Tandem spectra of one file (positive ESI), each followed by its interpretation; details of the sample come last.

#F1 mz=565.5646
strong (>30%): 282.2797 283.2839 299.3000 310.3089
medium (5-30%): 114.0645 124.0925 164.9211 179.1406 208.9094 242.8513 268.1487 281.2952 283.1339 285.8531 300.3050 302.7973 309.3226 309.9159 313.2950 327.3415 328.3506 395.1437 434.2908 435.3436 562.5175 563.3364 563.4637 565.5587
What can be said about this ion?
Tentative composition C36H73N2O2+. Some main peaks are unassigned, so the spectrum may be mixed. Retention time: 645 s.

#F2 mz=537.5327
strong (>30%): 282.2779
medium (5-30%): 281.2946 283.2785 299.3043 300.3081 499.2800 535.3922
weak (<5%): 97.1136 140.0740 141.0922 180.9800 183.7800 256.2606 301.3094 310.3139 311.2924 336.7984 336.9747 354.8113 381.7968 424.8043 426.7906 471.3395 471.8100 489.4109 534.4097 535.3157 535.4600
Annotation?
Tentative composition C34H69N2O2+. A better scan would help confirm this. Retention time: 648 s.
Assigned peaks: 281.2946: C18H37N2+; 282.2779: C18H36NO+; 299.3043: C18H39N2O+
Candidates for C34H68N2O2 [M+H]+, with the chance of each: N-[2-(hexadecanoylamino)ethyl]hexadecanamide, CCCCCCCCCCCCCCCC(=O)NCCNC(=O)CCCCCCCCCCCCCCC: 22%; 2-hexyl-N-[2-(2-hexyldecanoylamino)ethyl]decanamide, CCCCCCCCC(CCCCCC)C(=O)NCCNC(=O)C(CCCCCC)CCCCCCCC: 5%; none of these: 73%

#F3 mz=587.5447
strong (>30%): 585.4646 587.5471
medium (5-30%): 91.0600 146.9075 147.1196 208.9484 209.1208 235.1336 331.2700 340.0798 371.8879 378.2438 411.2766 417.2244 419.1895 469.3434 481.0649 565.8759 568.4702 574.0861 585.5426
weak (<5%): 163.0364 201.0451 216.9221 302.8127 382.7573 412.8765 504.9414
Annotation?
Tentative composition C36H72N2NaO2+. This ion alone may not settle the call. Retention time: 648 s.

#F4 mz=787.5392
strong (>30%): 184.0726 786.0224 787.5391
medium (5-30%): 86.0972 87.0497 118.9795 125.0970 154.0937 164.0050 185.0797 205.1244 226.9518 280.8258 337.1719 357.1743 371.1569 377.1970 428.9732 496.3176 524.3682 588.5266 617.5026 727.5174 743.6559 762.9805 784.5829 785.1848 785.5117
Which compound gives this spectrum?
Neutral losses: C2H4O2 to 727.5174. Small ions: 125.0970 C8H13O+, 86.0972 C5H12N+. Retention time: 649 s.

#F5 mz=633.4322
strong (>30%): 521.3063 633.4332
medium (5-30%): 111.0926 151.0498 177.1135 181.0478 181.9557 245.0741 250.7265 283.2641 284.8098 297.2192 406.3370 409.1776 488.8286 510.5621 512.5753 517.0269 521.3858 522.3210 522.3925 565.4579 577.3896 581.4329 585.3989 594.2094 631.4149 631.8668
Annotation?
Tentative composition C35H62NaO8+. Some main peaks are unassigned, so the spectrum may be mixed. Retention time: 656 s.

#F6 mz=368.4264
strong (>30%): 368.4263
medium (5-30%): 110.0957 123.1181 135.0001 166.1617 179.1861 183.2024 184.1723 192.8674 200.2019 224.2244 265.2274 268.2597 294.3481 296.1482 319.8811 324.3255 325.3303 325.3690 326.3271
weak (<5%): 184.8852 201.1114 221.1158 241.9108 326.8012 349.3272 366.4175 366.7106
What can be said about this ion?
Tentative composition C25H54N+. A better scan would help confirm this. Retention time: 659 s.

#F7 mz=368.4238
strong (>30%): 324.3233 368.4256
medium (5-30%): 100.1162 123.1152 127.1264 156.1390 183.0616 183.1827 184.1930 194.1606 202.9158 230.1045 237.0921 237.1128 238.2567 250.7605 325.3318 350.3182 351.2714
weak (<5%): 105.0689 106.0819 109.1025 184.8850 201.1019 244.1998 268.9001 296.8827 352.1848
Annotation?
Tentative composition C25H54N+. A better scan would help confirm this. Retention time: 696 s.

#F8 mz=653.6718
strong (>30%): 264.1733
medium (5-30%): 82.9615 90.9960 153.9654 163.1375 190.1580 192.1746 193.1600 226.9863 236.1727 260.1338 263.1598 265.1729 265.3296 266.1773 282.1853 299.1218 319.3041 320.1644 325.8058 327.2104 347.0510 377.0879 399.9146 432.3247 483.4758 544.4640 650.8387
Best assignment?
Candidate ion formulas, none certain: C45H85N2+ (score 0.10, explains 30%). Retention time: 699 s.

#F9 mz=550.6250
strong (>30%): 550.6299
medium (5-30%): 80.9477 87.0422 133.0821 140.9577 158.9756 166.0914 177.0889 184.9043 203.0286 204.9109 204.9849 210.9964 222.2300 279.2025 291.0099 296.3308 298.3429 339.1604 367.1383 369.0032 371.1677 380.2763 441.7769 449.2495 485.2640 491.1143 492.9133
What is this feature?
Tentative composition C38H80N+. A better scan would help confirm this. Some main peaks are unassigned, so the spectrum may be mixed. Retention time: 704 s.

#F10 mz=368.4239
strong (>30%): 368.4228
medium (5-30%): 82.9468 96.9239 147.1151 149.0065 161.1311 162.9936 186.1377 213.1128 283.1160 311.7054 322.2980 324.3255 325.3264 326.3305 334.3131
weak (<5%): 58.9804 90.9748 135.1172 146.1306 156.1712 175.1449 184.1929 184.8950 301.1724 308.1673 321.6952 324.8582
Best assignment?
Tentative composition C25H54N+. A better scan would help confirm this. Retention time: 727 s.

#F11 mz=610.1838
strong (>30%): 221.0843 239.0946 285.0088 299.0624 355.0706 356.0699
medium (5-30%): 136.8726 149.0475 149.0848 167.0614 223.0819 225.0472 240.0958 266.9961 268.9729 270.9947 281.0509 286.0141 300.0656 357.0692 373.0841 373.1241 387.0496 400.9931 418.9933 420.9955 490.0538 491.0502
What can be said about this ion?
Likely siloxane background ion. A better scan would help confirm this. Retention time: 774 s.

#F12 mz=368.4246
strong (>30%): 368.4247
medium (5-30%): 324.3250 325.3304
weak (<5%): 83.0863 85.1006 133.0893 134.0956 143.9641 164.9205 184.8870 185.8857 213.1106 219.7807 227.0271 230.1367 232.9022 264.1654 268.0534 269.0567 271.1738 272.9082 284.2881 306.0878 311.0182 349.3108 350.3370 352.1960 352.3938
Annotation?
Tentative composition C25H54N+. Retention time: 792 s.

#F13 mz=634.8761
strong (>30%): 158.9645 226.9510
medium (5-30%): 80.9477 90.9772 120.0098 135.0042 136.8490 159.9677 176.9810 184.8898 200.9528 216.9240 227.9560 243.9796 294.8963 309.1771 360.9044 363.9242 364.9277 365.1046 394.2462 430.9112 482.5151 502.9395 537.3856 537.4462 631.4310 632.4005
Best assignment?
Likely inorganic or metal-containing ion. Retention time: 794 s.

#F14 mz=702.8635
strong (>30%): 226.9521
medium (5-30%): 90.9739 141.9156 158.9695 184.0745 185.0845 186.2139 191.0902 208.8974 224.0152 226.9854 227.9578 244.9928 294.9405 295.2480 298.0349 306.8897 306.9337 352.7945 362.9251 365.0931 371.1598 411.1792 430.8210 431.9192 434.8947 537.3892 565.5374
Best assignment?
Reads as salt cluster ion (C10H6O16F6Na9+). A better scan would help confirm this. Retention time: 794 s.

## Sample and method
Sample origin: Mus musculus
Instrument: maXis
Sample metadata: health: healthy; sex: female; genotype: germ free; method: extraction ethanol-water (9:1); C18 positive ESI; extract: ethanol-water (9:1)
Study: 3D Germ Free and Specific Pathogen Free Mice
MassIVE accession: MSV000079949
